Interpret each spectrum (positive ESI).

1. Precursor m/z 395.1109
(62.002 2)
(67.055 7) C5H7+
(69.070 3)
(81.070 17) C6H9+
(85.065 3)
(91.055 2)
(93.070 5) C7H9+
(95.050 3)
(95.087 14) C7H11+
(97.102 2)
(105.071 3)
(107.049 100) C7H7O+
(107.086 5) C8H11+
(108.053 5)
(109.102 8)
(125.096 3)
(126.023 4)
(139.039 36) C7H7O3+
(153.020 12)
(157.103 5)
(159.119 3)
(165.018 45) C8H5O4+
(165.129 3)
(166.023 3)
(173.136 2)
(179.037 15)
(183.029 38) C8H7O5+
(195.031 6)
(226.125 3)
(272.132 16)
(289.073 8)
(301.076 33)
(302.078 6)
(320.905 3)
Result: Likely formula C22H18O7 ([M+H]+, ion C22H19O7+). Retention time: 4.1 min.
Chance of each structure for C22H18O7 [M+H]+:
- O=C1c2c(O)cc(O)c(Cc3ccccc3O)c2OC(c2ccc(O)cc2)C1O (in silico): 0.11
- Gericudranin E, O=C1c2c(cc(O)c(Cc3ccc(O)cc3)c2O)OC(c2ccc(O)cc2)C1O: 0.04
- O=C1c2c(cc(O)c(Cc3ccccc3O)c2O)OC(c2ccc(O)cc2)C1O (in silico): 0.03
- something else: 0.82

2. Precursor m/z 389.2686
(81.070 47) C6H9+
(93.070 32) C7H9+
(95.085 49) C7H11+
(105.070 43) C8H9+
(107.086 43) C8H11+
(109.101 32) C8H13+
(119.086 33) C9H11+
(121.101 33) C9H13+
(123.080 25) C8H11O+
(131.086 27) C10H11+
(133.101 51) C10H13+
(135.117 37) C10H15+
(145.101 46) C11H13+
(147.117 43) C11H15+
(149.023 94) C8H5O3+
(157.101 30) C12H13+
(159.117 97) C12H15+
(161.135 35)
(173.133 28) C13H17+
(185.133 27) C14H17+
(195.141 23)
(197.133 22) C15H17+ loss of C9H20O4
(199.148 36) C15H19+ loss of C9H18O4
(209.133 24) C16H17+ loss of C8H20O4
(213.164 27) C16H21+ loss of C8H16O4
(227.143 29) C16H19O+ loss of C8H18O3
(229.159 21) C16H21O+ loss of C8H16O3
(235.148 24)
(317.226 26) C24H29+ loss of H8O4
(335.236 61) C24H31O+ loss of 3 H2O
(337.252 22)
(353.247 98) C24H33O2+ loss of 2 H2O
(354.251 30)
(355.263 100)
(371.258 72) C24H35O3+ loss of H2O
(373.274 30)
Result: Composition C24H37O4+; not identified further. Likely class: Steroids and steroid derivatives. Retention time: 4.1 min.

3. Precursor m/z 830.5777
(121.102 2)
(131.087 3)
(157.103 2)
(159.118 2)
(185.135 2)
(199.151 6)
(213.167 7)
(227.144 4)
(231.176 5)
(235.151 6)
(243.141 3)
(245.158 7)
(253.163 9)
(259.172 3)
(261.188 2)
(271.169 11) C18H23O2+
(307.245 3)
(317.231 9) C17H33O5+
(325.256 7)
(335.236 26) C24H31O+
(336.242 3)
(353.247 71) C24H33O2+
(354.251 20)
(355.268 3)
(371.258 87) C24H35O3+
(372.268 18) C27H34N+
(373.276 5) C24H37O3+
(389.223 4)
(389.269 100) C24H37O4+
(390.272 25)
(407.279 92) C24H39O5+
(408.282 21)
(424.313 7)
(447.358 3)
Result: Tentatively 3-alpha-7-beta-12-keto, CC(CCC(=O)O)C1CCC2C3C(O)CC4CC(O)CCC4(C)C3CC(=O)C12C (C24H38O5, [2M+NH4]+). Likely class: Steroids and steroid derivatives. Another ion of the same compound would help confirm this. Retention time: 4.1 min.

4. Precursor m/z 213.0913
(88.076 6)
(91.055 10) C7H7+ loss of C7H6O2
(103.055 6)
(107.049 47) C7H7O+ loss of C7H6O
(108.053 3)
(121.028 7) C7H5O2+ loss of C7H8
(135.044 100) C8H7O2+ loss of C6H6
(136.049 10)
(157.103 4)
(167.086 9) C13H11+ loss of CH2O2
(195.082 3)
(213.091 62) precursor
Result: Tentatively Pinosylvin, Oc1cc(O)cc(C=Cc2ccccc2)c1 (C14H12O2, [M+H]+). Likely class: Stilbenes. Retention time: 4.1 min.
Chance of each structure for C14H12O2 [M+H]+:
- Pinosylvin, Oc1cc(O)cc(C=Cc2ccccc2)c1: 0.62
- 2-phenyl-2,3-dihydro-1-benzofuran-4-ol, Oc1cccc2c1CC(c1ccccc1)O2: 0.04
- something else: 0.34

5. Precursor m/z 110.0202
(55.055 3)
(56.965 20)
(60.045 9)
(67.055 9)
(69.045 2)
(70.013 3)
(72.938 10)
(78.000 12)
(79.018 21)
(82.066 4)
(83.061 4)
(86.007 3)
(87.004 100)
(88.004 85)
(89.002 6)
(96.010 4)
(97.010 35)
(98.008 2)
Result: Reads as magnesium adduct ion (MgC2H4N3O+). This scan alone may not settle the call. Retention time: 4.1 min.

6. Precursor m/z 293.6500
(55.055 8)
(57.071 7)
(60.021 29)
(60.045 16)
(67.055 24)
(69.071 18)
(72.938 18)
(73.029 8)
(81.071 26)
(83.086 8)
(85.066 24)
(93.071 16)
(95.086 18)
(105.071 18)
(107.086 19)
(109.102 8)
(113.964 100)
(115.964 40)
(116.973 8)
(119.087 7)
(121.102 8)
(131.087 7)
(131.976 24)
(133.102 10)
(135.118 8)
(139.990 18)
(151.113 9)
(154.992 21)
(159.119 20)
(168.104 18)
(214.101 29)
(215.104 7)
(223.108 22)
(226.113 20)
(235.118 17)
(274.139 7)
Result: Fragments with one fitting formula: 85.066 C5H9O+, 83.086 C6H11+, 81.071 C6H9+, 73.029 C3H5O2+, 69.071 C5H9+, 67.055 C5H7+, 60.045 C2H6NO+, 57.071 C4H9+, 55.055 C4H7+. Retention time: 4.2 min.

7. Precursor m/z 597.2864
(81.071 8) C6H9+
(105.072 7)
(107.087 10) C8H11+
(126.022 100) C2H8NO3S+
(135.119 9)
(149.134 10)
(159.119 10)
(186.803 8)
(199.152 8) C12H23S+
(208.065 23)
(209.136 28) C13H21S+
(215.183 13) C13H27S+
(463.278 11)
(464.283 55) C22H42NO9+ loss of C4H7NS2
(465.294 28)
(541.686 8)
Result: Tentatively Taurochenodeoxycholic acid 3-sulfate, CC(CCC(=O)NCCS(=O)(=O)O)C1CCC2C3C(O)CC4CC(OS(=O)(=O)O)CCC4(C)C3CCC12C (C26H45NO9S2, [M+NH4]+). This scan alone may not settle the call. Retention time: 4.2 min.
Chance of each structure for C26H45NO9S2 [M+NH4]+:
- Taurochenodeoxycholic acid 3-sulfate, CC(CCC(=O)NCCS(=O)(=O)O)C1CCC2C3C(O)CC4CC(OS(=O)(=O)O)CCC4(C)C3CCC12C: 0.58
- taurodeoxycholic acid 3-sulfate, CC(CCC(=O)NCCS(=O)(=O)O)C1CCC2C3CCC4CC(OS(=O)(=O)O)CCC4(C)C3CC(O)C12C: 0.03
- something else: 0.39

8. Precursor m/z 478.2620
(75.027 25) C3H7S+
(81.071 11) C6H9+
(85.065 4)
(93.071 5) C7H9+
(95.086 11) C7H11+
(97.066 6) C6H9O+
(105.071 6) C8H9+
(107.087 17)
(119.087 6)
(121.103 11)
(123.057 4)
(126.022 100) C2H8NO3S+
(133.103 10)
(135.118 4)
(143.087 4)
(145.103 6)
(147.119 11)
(149.098 23)
(157.103 11)
(159.119 17)
(161.134 5)
(171.119 11)
(175.150 4)
(183.119 4)
(185.134 4)
(199.150 7)
(208.066 6)
(209.136 12) C13H21S+
(211.150 7) C13H23S+
(213.167 5) C13H25S+
(217.161 5) C12H25OS+
(227.145 6) C13H23OS+
(317.230 4) C21H33S+ loss of C5H7NO5
(335.243 18)
(337.257 14) C21H37OS+ loss of C5H3NO4
(353.252 6) C21H37O2S+ loss of C5H3NO3
Result: [M+H-2H2O]+ of C26H43NO7S; probably CC(CCC(=O)NCCS(=O)(=O)O)C1CCC2C3C(O)CC4CC(=O)CCC4(C)C3CC(O)C12C or a near isomer. Likely class: Steroids and steroid derivatives. This scan alone may not settle the call. Retention time: 4.2 min.

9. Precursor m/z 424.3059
(81.070 23) C6H9+
(93.070 8) C7H9+
(95.086 19) C7H11+
(99.045 11) C5H7O2+
(105.070 21) C8H9+
(107.087 11)
(109.103 17)
(119.087 13)
(121.103 19)
(131.087 10)
(133.103 19)
(135.117 19) C10H15+
(145.103 21)
(147.117 29) C11H15+
(149.135 12)
(157.103 11)
(159.117 49) C12H15+
(161.133 21) C12H17+
(171.118 8)
(173.135 14)
(185.135 11)
(187.150 7)
(197.136 12)
(199.151 12)
(211.152 13)
(213.166 11)
(335.236 24) C24H31O+ loss of H11NO4
(337.258 15)
(353.247 89) C24H33O2+ loss of H9NO3
(354.251 27)
(355.263 83)
(371.258 100) C24H35O3+ loss of 2 H2O + NH3
(372.260 27)
(373.273 40)
(389.267 26) C24H37O4+ loss of H2O + NH3
(391.290 10)
Result: [M+NH4]+ of C24H38O5; probably 3-alpha-7-beta-12-keto, CC(CCC(=O)O)C1CCC2C3C(O)CC4CC(O)CCC4(C)C3CC(=O)C12C or a near isomer. Likely class: Steroids and steroid derivatives. Retention time: 4.2 min.
Chance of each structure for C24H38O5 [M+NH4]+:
- 3-alpha-7-beta-12-keto, CC(CCC(=O)O)C1CCC2C3C(O)CC4CC(O)CCC4(C)C3CC(=O)C12C: 0.24
- CC(CCC(=O)O)C1CCC2C3C(O)C(=O)C4CC(O)CCC4(C)C3CCC12C: 0.07
- CC(CCC(=O)O)C1CCC2C3OC(=O)CC4CC(O)CCC4(C)C3CCC12C: 0.05
- CC(CCC(=O)O)C1CCC2C3CCC4CC(O)CC(=O)C4(C)C3CC(O)C12C: 0.04
- CC(CCC(=O)O)C1CCC2C3CCC4CC(O)CCC4(C)C3CC(=O)OC12C: 0.04
- something else: 0.56

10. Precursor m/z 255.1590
(57.071 6) C4H9+ loss of C10H14O4
(81.071 3)
(93.071 2)
(95.086 9) C7H11+ loss of C7H12O4
(107.087 4)
(109.101 21) C8H13+ loss of C6H10O4
(111.082 4)
(125.098 4)
(135.082 2)
(137.098 7)
(139.077 11)
(149.133 14) C11H17+ loss of C3H6O4
(151.148 11) C11H19+ loss of C3H4O4
(167.145 9)
(193.161 2)
(195.138 100) C12H19O2+ loss of C2H4O2
(196.145 15)
(224.127 4)
(255.162 6)
Result: Likely formula C14H22O4 ([M+H]+, ion C14H23O4+). Retention time: 4.2 min.

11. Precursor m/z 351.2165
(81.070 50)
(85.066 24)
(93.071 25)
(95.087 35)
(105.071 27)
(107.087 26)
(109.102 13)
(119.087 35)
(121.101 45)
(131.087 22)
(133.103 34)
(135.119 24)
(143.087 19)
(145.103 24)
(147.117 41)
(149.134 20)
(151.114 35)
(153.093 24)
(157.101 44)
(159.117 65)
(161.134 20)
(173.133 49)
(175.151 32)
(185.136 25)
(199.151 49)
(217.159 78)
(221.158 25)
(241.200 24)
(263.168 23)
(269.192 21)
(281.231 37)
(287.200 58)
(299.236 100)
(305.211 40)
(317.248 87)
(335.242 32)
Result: Likely formula C20H30O5 ([M+H]+, ion C20H31O5+). Much of the strong signal is not assigned to this ion. Retention time: 4.2 min.

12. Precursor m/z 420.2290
(109.102 2)
(121.103 2)
(124.077 3)
(130.065 64) C9H8N+
(131.070 4)
(138.092 2)
(147.119 2)
(166.086 100) C9H12NO2+
(167.092 11)
(168.104 2)
(180.102 33) C10H14NO2+
(181.108 3)
(291.174 11) C21H23O+ loss of C4H7N3O2
(295.143 85) C18H19N2O2+ loss of C7H11NO
(296.147 23)
(297.156 3)
(303.174 4) C22H23O+ loss of C3H7N3O2
Result: Best ion formula, uncertain: C25H30N3O3+. Retention time: 4.3 min.

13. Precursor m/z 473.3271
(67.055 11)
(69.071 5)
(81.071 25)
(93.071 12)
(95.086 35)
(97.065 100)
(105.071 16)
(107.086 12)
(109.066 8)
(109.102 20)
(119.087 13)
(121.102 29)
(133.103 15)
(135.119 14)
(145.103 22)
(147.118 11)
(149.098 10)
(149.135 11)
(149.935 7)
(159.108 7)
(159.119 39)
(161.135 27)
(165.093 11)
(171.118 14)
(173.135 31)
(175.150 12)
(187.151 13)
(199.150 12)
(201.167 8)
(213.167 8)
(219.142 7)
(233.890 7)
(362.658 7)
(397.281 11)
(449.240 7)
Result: Composition C29H45O5+; not identified further. This scan alone may not settle the call. Retention time: 4.3 min.

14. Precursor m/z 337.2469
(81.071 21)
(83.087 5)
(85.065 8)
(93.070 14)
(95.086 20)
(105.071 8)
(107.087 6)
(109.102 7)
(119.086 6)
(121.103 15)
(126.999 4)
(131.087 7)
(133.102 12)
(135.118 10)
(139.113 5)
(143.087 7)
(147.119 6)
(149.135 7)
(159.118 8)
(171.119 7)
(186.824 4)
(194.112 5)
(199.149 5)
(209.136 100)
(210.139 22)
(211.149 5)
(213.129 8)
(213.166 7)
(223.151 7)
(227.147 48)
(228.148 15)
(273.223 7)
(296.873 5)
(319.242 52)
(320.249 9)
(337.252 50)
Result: Fragments with one fitting formula: 133.102 C10H13+, 119.086 C9H11+, 105.071 C8H9+, 95.086 C7H11+, 93.070 C7H9+, 85.065 C5H9O+, 81.071 C6H9+. Retention time: 4.3 min.

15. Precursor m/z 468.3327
(53.040 4)
(59.061 23)
(60.045 42)
(60.082 9)
(61.040 12)
(81.071 9) C6H9+
(93.071 8) C7H9+
(95.086 10) C7H11+
(105.071 11) C8H9+
(107.087 10) C8H11+
(109.103 10)
(119.087 24)
(121.102 7)
(131.087 6)
(133.103 10)
(135.118 12)
(145.103 11)
(147.118 18)
(159.119 24)
(161.134 25)
(177.130 7)
(207.140 6)
(227.182 7)
(231.177 8)
(247.173 8)
(319.246 6)
(337.258 10) C17H37O6+ loss of C9H9N
(355.263 100) C24H35O2+ loss of C2H11NO4
(356.273 33) C24H36O2+•
(373.274 94) C24H37O3+ loss of C2H9NO3
(374.285 25)
Result: Best ion formula, uncertain: C26H46NO6+. This scan alone may not settle the call. Retention time: 4.3 min.

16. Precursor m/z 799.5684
(81.071 4)
(95.087 4)
(99.045 2)
(105.071 4)
(107.086 7) C8H11+
(109.103 4)
(119.086 7) C9H11+
(121.103 5)
(133.103 6)
(145.101 7) C11H13+
(147.117 10) C11H15+
(159.119 13)
(161.133 7) C12H17+
(177.129 2)
(185.135 3)
(187.150 2)
(199.151 4)
(211.149 7) C16H19+
(213.167 4)
(227.146 4)
(231.177 4)
(245.158 4)
(247.173 8)
(261.188 5)
(319.246 4)
(337.258 5) C17H37O6+
(355.223 3)
(355.263 59) C24H35O2+
(356.267 18)
(373.230 4)
(373.273 100) C24H37O3+
(374.277 31)
(375.286 4)
Result: Best ion formula, uncertain: C48H79O9+. Another ion of the same compound would help confirm this. Retention time: 4.3 min.

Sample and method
Species: Mus musculus
MS platform: Q-Exactive
Preparation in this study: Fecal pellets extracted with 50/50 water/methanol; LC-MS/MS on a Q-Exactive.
Time: collection 8
Extract: 50/50 water/methanol
Material: feces
Dose: 8 weeks
Medium: high-fat diet
Latitude and longitude as deposited: 32.84 N, 117.26 W
Cage: 4
Setting: On counter
Genotype: LDLR knockout
Treatment: room air control
Study: Mouse Fecal Metabolites
